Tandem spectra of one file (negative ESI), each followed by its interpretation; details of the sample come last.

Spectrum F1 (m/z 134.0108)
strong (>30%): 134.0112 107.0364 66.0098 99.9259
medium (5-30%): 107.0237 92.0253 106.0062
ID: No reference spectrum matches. No confident formula. The spectrum may be mixed. RT = 5.0 min Energy setting: 40.

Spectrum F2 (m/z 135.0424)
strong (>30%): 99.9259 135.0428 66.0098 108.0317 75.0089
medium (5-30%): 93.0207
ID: Ion C4H3N6-, likely [M-H]- of C4H4N6; structure open. The spectrum may be mixed. RT = 5.0 min Energy setting: 40.

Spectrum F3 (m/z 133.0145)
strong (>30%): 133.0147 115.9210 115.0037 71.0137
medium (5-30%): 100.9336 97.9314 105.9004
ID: Composition C4H5O5-; not identified further. The spectrum may be mixed. RT = 5.0 min Energy setting: 40.

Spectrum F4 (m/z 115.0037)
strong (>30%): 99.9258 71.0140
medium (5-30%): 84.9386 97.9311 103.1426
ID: Ion C4H3O4-, likely [M-H]- of C4H4O4; structure open. The spectrum may be mixed. RT = 5.0 min Energy setting: 10.

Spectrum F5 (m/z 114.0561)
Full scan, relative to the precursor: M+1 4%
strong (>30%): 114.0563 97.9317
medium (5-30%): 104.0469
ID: Best ion formula, uncertain: C5H8NO2-. A better scan would help confirm this. RT = 5.0 min Energy setting: 40.

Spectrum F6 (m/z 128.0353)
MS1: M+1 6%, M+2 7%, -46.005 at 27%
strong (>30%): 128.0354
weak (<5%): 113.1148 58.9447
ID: Best ion formula, uncertain: C5H6NO3-. This ion alone may not settle the call. RT = 5.1 min Energy setting: 20.

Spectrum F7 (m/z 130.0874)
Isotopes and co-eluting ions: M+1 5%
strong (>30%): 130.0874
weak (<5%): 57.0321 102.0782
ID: Composition C6H12NO2-; not identified further. A better scan would help confirm this. RT = 5.1 min Energy setting: 20.

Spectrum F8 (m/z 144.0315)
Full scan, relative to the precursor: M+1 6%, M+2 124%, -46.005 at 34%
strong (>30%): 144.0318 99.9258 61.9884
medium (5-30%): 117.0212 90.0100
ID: Best ion formula, uncertain: C6H2N5-. Some main peaks are unassigned, so the spectrum may be mixed. RT = 5.1 min Energy setting: 40.

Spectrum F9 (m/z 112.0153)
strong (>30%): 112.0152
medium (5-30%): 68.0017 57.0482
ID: Ion C3H2N3O2-, likely [M-H]- of C3H3N3O2; structure open. A better scan would help confirm this. The spectrum may be mixed. RT = 5.1 min Energy setting: 40.
Chance of each structure for C3H3N3O2 [M-H]-: Nitroimidazole, O=[N+]([O-])c1ncc[nH]1, p=29%; other, p=71%
Peaks: m/z 68.0017 C2N2O-•; m/z 112.0152 precursor

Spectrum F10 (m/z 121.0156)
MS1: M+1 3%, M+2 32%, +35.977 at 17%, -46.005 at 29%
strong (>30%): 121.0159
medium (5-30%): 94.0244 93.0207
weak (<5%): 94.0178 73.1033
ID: Best ion formula, uncertain: C4HN4O-. RT = 5.1 min Energy setting: 40.

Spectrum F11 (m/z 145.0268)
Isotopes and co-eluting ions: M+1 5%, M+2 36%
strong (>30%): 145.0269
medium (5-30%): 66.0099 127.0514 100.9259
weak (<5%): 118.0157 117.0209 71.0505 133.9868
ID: Best ion formula, uncertain: C5HN6-. RT = 5.1 min Energy setting: 40.

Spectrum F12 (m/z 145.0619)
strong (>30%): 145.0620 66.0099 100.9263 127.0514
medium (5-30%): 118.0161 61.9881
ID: Composition C5H9N2O3-; not identified further. The spectrum may be mixed. RT = 5.1 min Energy setting: 30.

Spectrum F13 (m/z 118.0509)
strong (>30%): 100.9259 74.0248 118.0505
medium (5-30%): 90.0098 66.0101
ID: Composition C4H8NO3-; not identified further. The spectrum may be mixed. RT = 5.1 min Energy setting: 25.

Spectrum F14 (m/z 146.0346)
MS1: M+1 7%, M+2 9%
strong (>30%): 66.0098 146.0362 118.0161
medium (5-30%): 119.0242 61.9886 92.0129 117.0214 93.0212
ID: Best ion formula, uncertain: C7H4N3O-. RT = 5.1 min Energy setting: 40.

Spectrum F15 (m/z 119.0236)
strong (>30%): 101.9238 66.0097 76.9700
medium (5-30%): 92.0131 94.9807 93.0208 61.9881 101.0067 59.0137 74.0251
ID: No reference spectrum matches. No confident formula. Small ions: 74.0251 C2H4NO2-, 59.0137 C2H3O2-. The spectrum may be mixed. RT = 5.1 min Energy setting: 40.

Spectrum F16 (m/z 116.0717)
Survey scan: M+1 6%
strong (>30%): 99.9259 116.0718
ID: Best ion formula, uncertain: C5H10NO2-. A better scan would help confirm this. RT = 5.1 min Energy setting: 30.

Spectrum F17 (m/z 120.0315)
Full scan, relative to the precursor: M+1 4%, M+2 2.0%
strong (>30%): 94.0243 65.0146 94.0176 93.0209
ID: Ion C4H2N5-, likely [M-H]- of C4H3N5; structure open. Some main peaks are unassigned, so the spectrum may be mixed. RT = 5.1 min Energy setting: 40.

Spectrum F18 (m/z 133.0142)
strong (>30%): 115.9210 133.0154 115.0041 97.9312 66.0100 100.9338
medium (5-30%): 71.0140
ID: Composition C4H5O5-; not identified further. The spectrum may be mixed. RT = 5.1 min Energy setting: 40.

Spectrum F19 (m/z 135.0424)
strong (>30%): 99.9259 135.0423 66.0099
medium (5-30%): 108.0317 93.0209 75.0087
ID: Ion C4H3N6-, likely [M-H]- of C4H4N6; structure open. The spectrum may be mixed. RT = 5.1 min Energy setting: 40.

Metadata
Instrument: Thermo Orbitrap Exploris 120
This injection: run type: pooled QC; chromatography: HILIC; Atlantis Premier BEH Z-HILIC Column (2.1 × 100 mm, 1.7 μm); material: Colon
Data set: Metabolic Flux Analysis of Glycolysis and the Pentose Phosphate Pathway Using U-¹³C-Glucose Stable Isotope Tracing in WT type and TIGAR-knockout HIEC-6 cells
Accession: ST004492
